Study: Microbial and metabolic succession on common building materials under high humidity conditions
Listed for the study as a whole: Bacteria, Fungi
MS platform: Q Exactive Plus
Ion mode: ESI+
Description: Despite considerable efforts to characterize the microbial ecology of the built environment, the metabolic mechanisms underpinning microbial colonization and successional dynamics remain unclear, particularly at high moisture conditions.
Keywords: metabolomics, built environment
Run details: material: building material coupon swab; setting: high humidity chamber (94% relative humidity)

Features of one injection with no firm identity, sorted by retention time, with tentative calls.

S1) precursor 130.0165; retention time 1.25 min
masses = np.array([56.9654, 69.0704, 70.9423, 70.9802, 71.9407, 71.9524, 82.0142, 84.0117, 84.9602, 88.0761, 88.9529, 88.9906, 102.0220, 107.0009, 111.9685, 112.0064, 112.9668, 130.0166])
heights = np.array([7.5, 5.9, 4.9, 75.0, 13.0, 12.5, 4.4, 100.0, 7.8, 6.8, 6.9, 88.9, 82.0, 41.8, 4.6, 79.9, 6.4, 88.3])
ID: Precursor loses H2O to 112.0064, CO to 102.0220, CH2O2 to 84.0117.

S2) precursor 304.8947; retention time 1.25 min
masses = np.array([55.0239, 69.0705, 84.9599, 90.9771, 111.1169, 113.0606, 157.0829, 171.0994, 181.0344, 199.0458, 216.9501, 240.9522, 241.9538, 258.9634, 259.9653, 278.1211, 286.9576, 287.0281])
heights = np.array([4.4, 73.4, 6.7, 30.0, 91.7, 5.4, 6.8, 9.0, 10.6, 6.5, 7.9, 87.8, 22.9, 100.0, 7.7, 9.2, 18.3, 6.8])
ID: Likely inorganic or metal-containing ion. Estimated probability 0.80.

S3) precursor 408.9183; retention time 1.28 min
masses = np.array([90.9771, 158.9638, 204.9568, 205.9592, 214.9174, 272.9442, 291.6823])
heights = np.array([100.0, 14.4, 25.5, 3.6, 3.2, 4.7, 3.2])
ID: Likely inorganic or metal-containing ion. Estimated probability 0.80.
